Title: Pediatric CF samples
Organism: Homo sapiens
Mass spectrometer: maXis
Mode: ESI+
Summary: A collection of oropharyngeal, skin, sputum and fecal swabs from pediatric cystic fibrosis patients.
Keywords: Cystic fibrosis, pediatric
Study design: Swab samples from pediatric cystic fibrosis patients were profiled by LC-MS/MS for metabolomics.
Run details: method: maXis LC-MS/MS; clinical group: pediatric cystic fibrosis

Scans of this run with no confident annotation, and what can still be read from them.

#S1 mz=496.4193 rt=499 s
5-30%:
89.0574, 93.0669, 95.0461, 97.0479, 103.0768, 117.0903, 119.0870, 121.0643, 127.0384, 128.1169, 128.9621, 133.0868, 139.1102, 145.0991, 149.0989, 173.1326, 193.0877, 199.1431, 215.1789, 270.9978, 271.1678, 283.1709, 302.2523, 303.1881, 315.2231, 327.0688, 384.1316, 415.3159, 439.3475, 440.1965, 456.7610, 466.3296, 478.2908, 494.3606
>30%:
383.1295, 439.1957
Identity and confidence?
Tentative composition C26H58NO7+. Much of the strong signal is not assigned to this ion.

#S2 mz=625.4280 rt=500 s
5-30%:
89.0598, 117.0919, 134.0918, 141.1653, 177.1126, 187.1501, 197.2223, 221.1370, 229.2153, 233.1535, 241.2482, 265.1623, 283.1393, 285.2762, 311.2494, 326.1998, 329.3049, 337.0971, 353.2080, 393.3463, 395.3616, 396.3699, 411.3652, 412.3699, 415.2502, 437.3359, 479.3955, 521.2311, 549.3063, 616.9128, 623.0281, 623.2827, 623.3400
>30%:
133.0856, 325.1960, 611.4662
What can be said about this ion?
Tentative composition C35H61O9+. This scan alone may not settle the call.

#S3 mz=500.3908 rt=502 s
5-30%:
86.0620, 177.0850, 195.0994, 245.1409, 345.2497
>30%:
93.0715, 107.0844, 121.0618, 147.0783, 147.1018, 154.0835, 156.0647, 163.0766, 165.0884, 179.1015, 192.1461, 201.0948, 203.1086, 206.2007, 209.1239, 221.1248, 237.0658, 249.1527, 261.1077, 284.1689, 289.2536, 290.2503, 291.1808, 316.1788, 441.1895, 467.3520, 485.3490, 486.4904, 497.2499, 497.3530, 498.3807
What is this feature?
Tentative composition C28H54NO6+. This scan alone may not settle the call.

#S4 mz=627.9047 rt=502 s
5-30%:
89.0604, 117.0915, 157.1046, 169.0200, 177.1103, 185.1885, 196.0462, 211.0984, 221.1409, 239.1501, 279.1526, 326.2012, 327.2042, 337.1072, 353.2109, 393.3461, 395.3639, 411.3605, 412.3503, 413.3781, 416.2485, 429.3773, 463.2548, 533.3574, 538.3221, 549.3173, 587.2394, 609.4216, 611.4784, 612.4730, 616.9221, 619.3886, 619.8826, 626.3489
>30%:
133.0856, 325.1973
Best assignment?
Fragments with one fitting formula: 133.0856 C6H13O3+, 117.0915 C6H13O2+.

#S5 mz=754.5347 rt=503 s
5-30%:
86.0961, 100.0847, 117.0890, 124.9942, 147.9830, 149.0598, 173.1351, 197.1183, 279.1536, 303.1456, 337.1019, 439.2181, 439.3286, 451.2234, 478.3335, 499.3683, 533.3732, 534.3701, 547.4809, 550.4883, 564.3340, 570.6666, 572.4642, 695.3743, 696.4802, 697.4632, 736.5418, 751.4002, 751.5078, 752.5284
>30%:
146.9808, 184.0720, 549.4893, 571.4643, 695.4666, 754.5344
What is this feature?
Likely the lipid PC 34:4 (C42H77NO8P, [M]+).
Peaks:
86.0961 C5H12N+
149.0598 C9H9O2+
184.0720 C5H15NO4P+
533.3732 C32H54O4P+
534.3701 C31H53NO4P+
547.4809 C32H68O4P+
572.4642 C36H62NO4+ (C6H15O4P lost)

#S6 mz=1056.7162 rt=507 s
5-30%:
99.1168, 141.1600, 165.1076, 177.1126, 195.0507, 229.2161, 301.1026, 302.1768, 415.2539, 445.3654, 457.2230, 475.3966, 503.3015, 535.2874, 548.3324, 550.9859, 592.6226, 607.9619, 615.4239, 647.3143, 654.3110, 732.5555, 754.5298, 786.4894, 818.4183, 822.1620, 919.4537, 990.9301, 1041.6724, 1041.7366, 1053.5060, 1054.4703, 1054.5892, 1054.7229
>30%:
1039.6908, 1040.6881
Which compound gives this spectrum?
Neutral losses: NH3 to 1039.6908. Fragments with one fitting formula: 99.1168 C7H15+.

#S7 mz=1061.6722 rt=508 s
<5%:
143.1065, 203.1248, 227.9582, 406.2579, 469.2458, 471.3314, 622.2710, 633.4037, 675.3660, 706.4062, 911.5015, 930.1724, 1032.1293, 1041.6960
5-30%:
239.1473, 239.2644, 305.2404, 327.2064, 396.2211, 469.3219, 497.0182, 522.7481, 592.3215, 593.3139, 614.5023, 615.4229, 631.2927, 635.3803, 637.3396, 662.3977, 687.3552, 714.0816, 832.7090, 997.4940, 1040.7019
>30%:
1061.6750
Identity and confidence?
Fragments with one fitting formula: 143.1065 C8H15O2+.

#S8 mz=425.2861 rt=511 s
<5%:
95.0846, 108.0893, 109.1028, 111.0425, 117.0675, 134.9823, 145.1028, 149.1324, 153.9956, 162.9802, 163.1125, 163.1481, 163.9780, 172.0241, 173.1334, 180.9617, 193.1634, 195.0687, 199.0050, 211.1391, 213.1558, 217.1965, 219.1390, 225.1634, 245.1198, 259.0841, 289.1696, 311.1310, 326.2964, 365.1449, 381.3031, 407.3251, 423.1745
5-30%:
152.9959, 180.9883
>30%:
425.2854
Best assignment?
Tentative composition C22H42NaO6+. This scan alone may not settle the call.

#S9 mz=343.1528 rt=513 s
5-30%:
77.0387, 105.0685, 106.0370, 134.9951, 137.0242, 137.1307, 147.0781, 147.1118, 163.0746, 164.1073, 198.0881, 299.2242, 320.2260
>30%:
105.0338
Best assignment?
Tentatively Di(propylene glycol) dibenzoate, CC(COCC(C)OC(=O)c1ccccc1)OC(=O)c1ccccc1 (C20H22O5, [M+H]+).
Peaks:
77.0387 C6H5+
105.0338 C7H5O+
163.0746 C10H11O2+ (C10H12O3 lost)
Candidates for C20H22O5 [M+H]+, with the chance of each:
Di(propylene glycol) dibenzoate, CC(COCC(C)OC(=O)c1ccccc1)OC(=O)c1ccccc1 57%
2-(2-benzoyloxypropoxy)propyl benzoate, CC(COC(=O)c1ccccc1)OCC(C)OC(=O)c1ccccc1 14%
3-(2-benzoyloxypropoxy)propyl benzoate, CC(COCCCOC(=O)c1ccccc1)OC(=O)c1ccccc1 12%
3-(3-benzoyloxypropoxy)propyl benzoate, O=C(OCCCOCCCOC(=O)c1ccccc1)c1ccccc1 9%
something else 8%

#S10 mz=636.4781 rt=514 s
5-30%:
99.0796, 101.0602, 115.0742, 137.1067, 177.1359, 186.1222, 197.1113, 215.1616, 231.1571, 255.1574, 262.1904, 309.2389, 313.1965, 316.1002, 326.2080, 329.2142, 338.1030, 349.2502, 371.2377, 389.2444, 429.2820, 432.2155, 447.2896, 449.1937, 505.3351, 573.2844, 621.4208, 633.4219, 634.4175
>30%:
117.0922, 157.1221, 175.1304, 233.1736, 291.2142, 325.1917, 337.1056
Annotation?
Fragments with one fitting formula: 157.1221 C9H17O2+, 137.1067 C8H13N2+, 101.0602 C5H9O2+.

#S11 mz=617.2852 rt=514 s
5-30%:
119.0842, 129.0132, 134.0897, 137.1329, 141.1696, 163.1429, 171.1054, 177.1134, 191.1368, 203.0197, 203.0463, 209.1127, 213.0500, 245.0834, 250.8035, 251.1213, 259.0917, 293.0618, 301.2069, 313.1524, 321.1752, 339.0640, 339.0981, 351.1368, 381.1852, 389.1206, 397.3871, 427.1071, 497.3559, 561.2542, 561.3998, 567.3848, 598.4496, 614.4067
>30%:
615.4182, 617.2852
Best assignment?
Fragments with one fitting formula: 163.1429 C7H19N2O2+, 137.1329 C10H17+.

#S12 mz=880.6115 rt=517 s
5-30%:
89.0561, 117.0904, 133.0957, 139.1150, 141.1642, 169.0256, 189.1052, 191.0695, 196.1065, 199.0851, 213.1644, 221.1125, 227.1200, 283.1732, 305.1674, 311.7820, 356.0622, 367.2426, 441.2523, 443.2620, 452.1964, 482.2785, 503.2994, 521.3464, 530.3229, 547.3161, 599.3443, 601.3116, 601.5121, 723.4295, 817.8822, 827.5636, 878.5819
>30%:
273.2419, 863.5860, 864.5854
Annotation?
Neutral losses: NH3 to 863.5860. Fragments with one fitting formula: 141.1642 C10H21+.

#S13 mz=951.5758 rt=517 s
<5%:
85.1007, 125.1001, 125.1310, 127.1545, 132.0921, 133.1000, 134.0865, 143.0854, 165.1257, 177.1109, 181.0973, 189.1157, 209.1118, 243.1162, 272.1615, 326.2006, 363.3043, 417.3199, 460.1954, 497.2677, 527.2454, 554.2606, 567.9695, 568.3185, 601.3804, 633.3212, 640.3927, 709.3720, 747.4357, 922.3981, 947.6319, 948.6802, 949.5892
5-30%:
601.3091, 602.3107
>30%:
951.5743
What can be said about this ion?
Fragments with one fitting formula: 143.0854 C11H11+, 133.1000 C10H13+, 85.1007 C6H13+.

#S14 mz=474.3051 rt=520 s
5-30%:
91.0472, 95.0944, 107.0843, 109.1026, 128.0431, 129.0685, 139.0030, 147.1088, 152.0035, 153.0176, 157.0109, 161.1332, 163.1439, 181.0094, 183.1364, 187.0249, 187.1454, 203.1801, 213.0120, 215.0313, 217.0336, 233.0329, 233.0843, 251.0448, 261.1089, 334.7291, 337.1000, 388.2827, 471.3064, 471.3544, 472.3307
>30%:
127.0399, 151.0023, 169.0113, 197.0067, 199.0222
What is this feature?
Tentative composition C24H44NO8+.

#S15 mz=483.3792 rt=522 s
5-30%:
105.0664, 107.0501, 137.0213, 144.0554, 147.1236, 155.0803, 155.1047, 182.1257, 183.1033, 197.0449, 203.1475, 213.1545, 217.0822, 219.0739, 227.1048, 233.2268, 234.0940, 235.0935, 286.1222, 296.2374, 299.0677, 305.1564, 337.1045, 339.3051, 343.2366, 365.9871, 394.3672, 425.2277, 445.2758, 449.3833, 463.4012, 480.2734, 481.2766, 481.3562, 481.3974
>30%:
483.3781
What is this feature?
Tentative composition C30H52NaO3+. This scan alone may not settle the call.

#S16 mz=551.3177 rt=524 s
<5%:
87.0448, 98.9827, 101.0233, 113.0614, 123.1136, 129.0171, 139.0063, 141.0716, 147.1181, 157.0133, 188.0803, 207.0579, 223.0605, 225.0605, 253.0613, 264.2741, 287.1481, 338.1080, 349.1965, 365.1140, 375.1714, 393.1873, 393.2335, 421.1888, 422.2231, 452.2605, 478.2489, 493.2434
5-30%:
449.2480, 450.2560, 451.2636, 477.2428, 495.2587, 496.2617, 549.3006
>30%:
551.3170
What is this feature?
C28H48NaO9+; most likely C28H48O9 as [M+Na]+. No structure assigned. This ion alone may not settle the call.
Peaks:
87.0448 C4H7O2+
101.0233 C4H5O3+
129.0171 C5H5O4+
157.0133 C6H5O5+
223.0605 C11H11O5+
225.0605 C7H13O8+
287.1481 C14H23O6+
349.1965 C18H30NaO5+
393.1873 C19H30NaO7+ (C9H18O2 lost)
449.2480 C23H38NaO7+ (C5H10O2 lost)
450.2560 C23H39NaO7+•
451.2636 C23H40NaO7+ (C5H8O2 lost)
477.2428 C24H38NaO8+ (C4H10O lost)
496.2617 C24H41NaO9+•
551.3170 precursor
